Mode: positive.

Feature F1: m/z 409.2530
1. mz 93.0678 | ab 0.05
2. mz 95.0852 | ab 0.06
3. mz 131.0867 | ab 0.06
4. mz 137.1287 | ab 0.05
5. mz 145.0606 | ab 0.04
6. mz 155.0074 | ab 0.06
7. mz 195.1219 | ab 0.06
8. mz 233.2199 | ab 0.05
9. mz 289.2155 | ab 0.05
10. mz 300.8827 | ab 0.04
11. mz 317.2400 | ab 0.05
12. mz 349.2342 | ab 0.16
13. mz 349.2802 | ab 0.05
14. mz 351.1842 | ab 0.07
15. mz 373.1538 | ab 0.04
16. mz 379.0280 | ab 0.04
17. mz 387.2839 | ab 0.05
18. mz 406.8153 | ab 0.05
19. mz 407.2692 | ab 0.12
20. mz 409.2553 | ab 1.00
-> Tentative composition C21H38NaO6+. A better scan would help confirm this. tR 402 s.

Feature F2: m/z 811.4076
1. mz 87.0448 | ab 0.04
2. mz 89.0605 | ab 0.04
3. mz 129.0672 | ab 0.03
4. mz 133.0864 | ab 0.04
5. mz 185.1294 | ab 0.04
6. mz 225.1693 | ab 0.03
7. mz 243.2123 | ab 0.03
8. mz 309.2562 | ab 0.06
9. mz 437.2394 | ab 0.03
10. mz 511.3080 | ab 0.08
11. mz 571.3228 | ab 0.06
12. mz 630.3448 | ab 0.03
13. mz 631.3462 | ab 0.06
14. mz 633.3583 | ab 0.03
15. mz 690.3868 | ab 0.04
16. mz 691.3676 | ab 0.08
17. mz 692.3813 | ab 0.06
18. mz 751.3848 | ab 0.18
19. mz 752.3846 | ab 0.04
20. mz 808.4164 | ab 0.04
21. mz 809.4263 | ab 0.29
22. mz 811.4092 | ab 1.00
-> Tentative composition C39H64NaO16+. A better scan would help confirm this. Estimated probability 0.81. tR 402 s.
Peak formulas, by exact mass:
811.4092: precursor
751.3848: C37H60NaO14+
631.3462: C33H52NaO10+
571.3228: C31H48NaO8+
511.3080: C24H47O11+
437.2394: C20H37O10+
133.0864: C6H13O3+
89.0605: C4H9O2+
87.0448: C4H7O2+

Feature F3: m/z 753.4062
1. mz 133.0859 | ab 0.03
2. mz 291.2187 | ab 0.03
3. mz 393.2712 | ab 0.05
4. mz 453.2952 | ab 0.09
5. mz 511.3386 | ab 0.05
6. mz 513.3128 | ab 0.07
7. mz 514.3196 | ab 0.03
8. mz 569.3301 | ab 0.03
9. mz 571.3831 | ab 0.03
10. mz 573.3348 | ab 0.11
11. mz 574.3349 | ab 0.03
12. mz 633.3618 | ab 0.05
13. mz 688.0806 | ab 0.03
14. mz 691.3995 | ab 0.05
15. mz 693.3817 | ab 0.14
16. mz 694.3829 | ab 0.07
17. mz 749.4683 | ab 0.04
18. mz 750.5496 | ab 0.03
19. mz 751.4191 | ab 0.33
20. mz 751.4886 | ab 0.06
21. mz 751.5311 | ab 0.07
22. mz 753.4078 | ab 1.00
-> Neutral losses: C2H4O2 to 693.3817. Low-mass fragments fit 133.0859 C6H13O3+. tR 403 s.

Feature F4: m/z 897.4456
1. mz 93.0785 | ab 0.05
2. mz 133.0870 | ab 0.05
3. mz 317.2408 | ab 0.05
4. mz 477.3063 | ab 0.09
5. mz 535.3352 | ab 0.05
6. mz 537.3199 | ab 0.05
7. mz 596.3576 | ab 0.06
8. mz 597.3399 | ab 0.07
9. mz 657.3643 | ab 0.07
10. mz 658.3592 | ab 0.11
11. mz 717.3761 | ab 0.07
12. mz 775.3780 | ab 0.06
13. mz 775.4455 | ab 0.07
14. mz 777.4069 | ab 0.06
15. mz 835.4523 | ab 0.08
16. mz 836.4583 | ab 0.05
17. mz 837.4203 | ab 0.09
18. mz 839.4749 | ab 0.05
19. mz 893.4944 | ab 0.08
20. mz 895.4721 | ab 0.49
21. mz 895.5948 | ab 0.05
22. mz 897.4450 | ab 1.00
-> Tentative composition C43H70NaO18+. A better scan would help confirm this. tR 403 s.

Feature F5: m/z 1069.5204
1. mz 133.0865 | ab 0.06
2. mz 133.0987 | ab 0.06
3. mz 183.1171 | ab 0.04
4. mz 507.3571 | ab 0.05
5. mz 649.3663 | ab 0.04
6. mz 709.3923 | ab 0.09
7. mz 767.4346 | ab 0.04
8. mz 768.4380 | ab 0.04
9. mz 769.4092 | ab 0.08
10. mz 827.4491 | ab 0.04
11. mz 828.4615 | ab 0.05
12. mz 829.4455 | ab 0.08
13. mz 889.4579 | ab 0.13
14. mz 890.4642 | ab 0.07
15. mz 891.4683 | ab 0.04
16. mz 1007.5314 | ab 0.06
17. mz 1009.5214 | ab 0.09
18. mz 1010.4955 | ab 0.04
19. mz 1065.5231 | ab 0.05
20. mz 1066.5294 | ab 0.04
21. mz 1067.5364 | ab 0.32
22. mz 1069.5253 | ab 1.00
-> Neutral losses: C6H12O6 to 889.4579. Low-mass fragments fit 133.0865 C6H13O3+. Often a marker: 133.0865 (polyethylene glycol unit); isomers are possible. tR 403 s.

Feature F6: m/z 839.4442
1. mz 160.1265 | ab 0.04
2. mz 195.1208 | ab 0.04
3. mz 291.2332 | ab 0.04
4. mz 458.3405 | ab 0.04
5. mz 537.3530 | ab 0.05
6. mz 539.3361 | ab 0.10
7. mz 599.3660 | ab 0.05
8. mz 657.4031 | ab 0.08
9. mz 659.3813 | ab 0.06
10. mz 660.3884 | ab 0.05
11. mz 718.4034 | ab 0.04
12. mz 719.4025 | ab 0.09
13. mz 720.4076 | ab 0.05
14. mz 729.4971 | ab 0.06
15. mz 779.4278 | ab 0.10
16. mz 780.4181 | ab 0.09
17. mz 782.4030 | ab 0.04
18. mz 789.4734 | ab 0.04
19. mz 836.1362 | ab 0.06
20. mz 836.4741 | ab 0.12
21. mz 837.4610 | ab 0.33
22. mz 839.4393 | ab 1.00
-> Tentative composition C41H68NaO16+. A better scan would help confirm this. tR 404 s.

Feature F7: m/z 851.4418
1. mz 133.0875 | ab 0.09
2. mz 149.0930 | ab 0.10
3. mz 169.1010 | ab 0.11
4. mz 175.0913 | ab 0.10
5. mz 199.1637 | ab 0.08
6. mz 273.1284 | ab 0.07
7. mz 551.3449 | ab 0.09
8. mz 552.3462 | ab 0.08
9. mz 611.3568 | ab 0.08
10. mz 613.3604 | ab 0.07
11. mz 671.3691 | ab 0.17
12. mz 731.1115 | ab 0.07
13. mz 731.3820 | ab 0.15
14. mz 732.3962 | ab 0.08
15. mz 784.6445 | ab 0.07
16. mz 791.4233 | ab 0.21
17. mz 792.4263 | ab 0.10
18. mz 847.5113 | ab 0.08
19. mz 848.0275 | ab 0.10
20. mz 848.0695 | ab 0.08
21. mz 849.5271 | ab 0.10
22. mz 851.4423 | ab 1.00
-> Tentative composition C42H68NaO16+. A better scan would help confirm this. Estimated probability 0.71. tR 404 s.
Peak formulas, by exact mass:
851.4423: precursor
791.4233: C42H63O14+
613.3604: C32H53O11+
551.3449: C27H51O11+
273.1284: C20H17O+
169.1010: C13H13+
149.0930: C8H14NaO+

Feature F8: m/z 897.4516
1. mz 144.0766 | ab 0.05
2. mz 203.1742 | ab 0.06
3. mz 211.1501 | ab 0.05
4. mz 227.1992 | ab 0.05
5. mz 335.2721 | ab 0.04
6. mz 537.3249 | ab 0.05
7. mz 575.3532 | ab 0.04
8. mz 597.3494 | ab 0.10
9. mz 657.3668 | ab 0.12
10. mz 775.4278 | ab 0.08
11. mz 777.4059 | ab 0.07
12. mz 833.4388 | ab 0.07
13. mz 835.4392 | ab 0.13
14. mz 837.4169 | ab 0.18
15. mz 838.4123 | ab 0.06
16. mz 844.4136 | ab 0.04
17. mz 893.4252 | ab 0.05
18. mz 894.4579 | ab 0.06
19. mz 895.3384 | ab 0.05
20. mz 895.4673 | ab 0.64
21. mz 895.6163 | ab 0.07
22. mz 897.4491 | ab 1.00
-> Tentative composition C43H70NaO18+. A better scan would help confirm this. tR 405 s.

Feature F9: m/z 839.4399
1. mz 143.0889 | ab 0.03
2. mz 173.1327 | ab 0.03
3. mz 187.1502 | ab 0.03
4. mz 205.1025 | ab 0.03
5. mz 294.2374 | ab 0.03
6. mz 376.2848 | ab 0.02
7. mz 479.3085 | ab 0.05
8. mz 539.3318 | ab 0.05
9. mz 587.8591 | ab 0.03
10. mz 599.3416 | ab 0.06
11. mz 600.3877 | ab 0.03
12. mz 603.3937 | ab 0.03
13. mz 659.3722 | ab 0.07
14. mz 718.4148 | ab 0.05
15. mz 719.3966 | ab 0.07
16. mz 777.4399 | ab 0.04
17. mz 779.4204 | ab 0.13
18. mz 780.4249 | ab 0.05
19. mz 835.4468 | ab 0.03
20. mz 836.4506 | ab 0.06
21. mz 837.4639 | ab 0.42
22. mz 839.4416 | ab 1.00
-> Tentative composition C41H68NaO16+. A better scan would help confirm this. tR 405 s.

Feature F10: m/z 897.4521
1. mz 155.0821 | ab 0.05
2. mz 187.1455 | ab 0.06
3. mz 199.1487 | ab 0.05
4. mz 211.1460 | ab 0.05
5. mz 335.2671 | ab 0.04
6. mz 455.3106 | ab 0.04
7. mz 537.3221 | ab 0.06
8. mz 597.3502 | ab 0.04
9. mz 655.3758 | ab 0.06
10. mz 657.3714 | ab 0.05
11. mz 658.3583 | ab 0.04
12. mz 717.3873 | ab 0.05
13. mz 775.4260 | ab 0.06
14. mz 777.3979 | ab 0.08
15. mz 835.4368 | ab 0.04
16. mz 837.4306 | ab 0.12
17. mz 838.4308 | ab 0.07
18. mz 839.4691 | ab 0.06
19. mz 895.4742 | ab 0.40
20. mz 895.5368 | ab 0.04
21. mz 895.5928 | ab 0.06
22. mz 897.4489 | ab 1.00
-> Neutral losses: C2H4O2 to 837.4306, C6H12O6 to 717.3873. tR 406 s.

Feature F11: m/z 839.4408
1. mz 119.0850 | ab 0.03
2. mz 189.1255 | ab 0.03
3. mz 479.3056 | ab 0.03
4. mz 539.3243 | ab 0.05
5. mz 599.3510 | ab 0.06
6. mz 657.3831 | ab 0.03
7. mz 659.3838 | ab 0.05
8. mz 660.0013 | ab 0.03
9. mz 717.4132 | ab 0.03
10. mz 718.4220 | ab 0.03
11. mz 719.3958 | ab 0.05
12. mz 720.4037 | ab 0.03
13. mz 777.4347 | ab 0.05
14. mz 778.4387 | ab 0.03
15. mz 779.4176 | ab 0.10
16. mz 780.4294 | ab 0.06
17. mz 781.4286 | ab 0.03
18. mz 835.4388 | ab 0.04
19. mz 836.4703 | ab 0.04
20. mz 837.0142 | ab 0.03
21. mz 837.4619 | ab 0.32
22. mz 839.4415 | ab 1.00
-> Tentative composition C41H68NaO16+. A better scan would help confirm this. tR 406 s.

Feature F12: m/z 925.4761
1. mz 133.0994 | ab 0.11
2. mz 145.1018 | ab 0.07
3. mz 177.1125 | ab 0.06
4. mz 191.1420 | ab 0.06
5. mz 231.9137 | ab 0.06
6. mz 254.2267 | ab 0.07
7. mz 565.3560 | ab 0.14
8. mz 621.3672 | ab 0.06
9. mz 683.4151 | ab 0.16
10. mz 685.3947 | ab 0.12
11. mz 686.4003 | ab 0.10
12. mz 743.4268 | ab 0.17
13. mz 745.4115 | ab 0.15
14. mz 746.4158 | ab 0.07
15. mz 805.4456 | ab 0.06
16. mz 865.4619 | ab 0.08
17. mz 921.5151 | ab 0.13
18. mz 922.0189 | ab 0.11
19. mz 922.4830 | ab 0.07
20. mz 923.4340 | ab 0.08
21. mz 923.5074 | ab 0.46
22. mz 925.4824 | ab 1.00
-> Neutral losses: C6H12O6 to 745.4115. Low-mass fragments fit 145.1018 C11H13+. tR 407 s.

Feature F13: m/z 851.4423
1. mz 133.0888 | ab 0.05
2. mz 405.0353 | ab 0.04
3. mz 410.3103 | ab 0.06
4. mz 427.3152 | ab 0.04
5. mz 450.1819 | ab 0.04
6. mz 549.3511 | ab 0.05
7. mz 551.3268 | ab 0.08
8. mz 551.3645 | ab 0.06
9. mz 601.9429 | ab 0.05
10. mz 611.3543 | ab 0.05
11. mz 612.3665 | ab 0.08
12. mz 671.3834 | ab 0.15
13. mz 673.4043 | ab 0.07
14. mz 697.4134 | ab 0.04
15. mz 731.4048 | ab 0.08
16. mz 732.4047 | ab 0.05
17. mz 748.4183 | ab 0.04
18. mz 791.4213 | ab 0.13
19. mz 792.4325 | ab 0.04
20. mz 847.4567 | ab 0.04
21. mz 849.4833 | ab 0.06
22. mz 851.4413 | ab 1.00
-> Tentative composition C42H68NaO16+. A better scan would help confirm this. tR 407 s.

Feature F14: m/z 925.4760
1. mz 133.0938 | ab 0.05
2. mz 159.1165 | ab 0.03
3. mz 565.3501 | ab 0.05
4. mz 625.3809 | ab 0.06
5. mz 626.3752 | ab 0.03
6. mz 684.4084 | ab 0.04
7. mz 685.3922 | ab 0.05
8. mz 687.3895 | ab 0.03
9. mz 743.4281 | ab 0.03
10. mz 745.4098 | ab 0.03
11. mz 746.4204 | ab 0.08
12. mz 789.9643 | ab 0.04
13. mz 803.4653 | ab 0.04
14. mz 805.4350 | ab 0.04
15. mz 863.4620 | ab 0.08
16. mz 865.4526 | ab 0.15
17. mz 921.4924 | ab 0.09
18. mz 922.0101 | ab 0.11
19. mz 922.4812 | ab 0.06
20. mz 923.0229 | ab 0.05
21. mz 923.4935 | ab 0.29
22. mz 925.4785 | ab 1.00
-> Tentative composition C45H74NaO18+. tR 407 s.

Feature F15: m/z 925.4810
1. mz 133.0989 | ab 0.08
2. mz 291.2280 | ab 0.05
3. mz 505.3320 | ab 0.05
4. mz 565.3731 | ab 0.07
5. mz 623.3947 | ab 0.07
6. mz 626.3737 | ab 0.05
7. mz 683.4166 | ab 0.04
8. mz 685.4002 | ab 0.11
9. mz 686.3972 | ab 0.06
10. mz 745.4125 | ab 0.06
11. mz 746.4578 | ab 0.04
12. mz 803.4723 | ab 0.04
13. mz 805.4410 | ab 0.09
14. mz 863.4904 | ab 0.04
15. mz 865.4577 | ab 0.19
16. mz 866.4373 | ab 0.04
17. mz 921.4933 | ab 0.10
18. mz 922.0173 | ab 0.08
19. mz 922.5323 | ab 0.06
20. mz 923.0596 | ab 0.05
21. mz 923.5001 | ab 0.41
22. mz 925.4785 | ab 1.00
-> Tentative composition C45H74NaO18+. A better scan would help confirm this. tR 408 s.

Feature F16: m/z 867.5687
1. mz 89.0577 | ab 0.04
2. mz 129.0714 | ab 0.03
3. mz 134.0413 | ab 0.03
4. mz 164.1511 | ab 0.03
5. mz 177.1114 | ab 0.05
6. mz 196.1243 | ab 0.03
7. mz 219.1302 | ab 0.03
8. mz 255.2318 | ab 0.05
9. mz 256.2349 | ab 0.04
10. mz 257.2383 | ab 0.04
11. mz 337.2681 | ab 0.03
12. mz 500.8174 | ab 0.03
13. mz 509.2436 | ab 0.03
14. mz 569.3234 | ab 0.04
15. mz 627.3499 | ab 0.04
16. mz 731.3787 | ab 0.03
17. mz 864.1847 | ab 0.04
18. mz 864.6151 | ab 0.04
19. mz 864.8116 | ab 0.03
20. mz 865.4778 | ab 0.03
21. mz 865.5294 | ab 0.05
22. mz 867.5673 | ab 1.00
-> Tentative composition C42H84NaO16+. This ion alone may not settle the call. tR 408 s.

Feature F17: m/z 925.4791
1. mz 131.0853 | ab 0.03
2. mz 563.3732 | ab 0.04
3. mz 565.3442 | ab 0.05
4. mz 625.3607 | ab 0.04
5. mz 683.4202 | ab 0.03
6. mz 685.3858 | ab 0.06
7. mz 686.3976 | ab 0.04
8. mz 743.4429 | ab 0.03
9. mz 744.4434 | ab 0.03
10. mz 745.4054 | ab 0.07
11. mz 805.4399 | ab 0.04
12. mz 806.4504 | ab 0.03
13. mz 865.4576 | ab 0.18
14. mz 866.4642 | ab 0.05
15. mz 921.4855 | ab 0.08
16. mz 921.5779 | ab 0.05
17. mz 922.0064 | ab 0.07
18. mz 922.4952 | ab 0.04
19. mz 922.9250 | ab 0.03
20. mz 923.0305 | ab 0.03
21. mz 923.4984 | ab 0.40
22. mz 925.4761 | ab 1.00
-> Tentative composition C45H74NaO18+. A better scan would help confirm this. tR 409 s.

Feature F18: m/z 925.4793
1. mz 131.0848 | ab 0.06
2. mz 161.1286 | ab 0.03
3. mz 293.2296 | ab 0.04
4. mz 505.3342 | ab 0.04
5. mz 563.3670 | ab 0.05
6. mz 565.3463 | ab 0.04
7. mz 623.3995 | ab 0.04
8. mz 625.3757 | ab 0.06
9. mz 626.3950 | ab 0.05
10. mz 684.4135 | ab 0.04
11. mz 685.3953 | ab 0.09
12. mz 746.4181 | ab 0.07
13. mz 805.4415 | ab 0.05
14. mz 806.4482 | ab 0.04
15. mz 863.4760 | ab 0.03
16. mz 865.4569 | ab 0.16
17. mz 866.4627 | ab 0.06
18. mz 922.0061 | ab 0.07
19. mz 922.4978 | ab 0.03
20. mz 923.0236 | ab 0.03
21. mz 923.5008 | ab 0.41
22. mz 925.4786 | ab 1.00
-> Tentative composition C45H74NaO18+. A better scan would help confirm this. Estimated probability 0.76. tR 410 s.
Peak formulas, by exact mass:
925.4786: precursor
863.4760: C44H72NaO15+
746.4181: C39H63NaO12+•
565.3463: C33H50NaO6+
563.3670: C34H52NaO5+
131.0848: C10H11+

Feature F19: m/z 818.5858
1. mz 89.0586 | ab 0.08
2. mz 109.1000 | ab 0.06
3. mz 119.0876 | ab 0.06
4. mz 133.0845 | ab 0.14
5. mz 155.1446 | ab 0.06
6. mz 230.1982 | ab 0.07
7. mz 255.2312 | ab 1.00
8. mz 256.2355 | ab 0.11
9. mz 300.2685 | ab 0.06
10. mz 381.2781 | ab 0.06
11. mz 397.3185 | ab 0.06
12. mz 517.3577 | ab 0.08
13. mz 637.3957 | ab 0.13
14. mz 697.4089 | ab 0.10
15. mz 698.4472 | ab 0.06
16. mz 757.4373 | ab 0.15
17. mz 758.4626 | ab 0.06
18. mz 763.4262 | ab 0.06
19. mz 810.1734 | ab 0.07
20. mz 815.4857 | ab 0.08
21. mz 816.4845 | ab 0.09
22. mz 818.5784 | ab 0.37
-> Likely CCCCCCCCCCCCCC(=O)OCCOCCOCCOCCOCCOCCOCCOCCOCCOCCOCCOCCOCCO or a close isomer (C40H80O15, [M+NH4]+). Likely class: Fatty Acyls. A better scan would help confirm this. Estimated probability 0.72. tR 410 s.
Possible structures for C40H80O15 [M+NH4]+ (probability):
0.72 CCCCCCCCCCCCCC(=O)OCCOCCOCCOCCOCCOCCOCCOCCOCCOCCOCCOCCOCCO
0.28 none of these
Peak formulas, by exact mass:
818.5784: precursor
381.2781: C26H37O2+
300.2685: C21H34N+
255.2312: C16H31O2+
109.1000: C8H13+
89.0586: C4H9O2+

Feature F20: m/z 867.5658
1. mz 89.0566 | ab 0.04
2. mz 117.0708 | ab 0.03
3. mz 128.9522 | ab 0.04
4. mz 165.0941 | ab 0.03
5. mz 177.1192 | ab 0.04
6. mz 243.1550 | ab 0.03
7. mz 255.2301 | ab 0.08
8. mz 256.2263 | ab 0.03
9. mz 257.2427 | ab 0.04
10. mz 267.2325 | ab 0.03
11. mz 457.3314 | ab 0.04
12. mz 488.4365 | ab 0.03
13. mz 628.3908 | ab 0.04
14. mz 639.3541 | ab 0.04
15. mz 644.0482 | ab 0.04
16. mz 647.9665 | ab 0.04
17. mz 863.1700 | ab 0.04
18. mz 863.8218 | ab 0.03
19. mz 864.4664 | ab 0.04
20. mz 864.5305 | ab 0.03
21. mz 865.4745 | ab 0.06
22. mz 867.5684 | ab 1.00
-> Tentative composition C42H84NaO16+. This ion alone may not settle the call. tR 410 s.

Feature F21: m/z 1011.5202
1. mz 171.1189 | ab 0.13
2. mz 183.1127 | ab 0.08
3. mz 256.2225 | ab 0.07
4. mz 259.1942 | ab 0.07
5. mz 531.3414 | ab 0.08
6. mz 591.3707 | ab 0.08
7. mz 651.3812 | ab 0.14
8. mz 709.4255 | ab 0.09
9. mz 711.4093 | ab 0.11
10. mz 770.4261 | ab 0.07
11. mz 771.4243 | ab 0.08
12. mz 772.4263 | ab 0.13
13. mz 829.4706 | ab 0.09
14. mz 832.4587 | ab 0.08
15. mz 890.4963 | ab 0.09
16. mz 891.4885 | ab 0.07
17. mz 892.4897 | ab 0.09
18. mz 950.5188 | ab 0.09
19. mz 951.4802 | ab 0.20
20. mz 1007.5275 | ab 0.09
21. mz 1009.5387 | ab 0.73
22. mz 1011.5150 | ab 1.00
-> Tentative composition C49H80NaO20+. A better scan would help confirm this. tR 410 s.

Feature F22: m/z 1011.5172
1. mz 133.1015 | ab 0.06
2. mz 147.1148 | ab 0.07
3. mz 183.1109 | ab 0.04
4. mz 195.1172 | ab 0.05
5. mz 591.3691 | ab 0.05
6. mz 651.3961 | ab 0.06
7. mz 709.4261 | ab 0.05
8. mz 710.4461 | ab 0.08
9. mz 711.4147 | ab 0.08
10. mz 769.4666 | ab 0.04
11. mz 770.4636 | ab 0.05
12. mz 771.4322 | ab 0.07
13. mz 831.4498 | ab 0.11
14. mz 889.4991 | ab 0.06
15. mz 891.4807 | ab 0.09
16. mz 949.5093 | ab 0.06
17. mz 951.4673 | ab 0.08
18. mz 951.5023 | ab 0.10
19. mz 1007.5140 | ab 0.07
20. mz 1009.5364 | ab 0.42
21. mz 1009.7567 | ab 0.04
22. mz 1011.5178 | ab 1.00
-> Tentative composition C49H80NaO20+. A better scan would help confirm this. Estimated probability 0.81. tR 411 s.
Peak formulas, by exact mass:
1011.5178: precursor
949.5093: C48H78NaO17+
831.4498: C43H68NaO14+
709.4261: C40H62NaO9+
651.3961: C32H59O13+
195.1172: C15H15+
133.1015: C10H13+

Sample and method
Organism: Homo sapiens
Acquired on: maXis
Study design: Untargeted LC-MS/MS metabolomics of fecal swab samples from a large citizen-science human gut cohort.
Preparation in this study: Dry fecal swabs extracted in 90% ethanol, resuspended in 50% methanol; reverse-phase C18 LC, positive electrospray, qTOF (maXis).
Material: feces
Extract: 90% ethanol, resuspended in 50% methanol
Clinical group: healthy
Study: AmericanGut3K dataset
MassIVE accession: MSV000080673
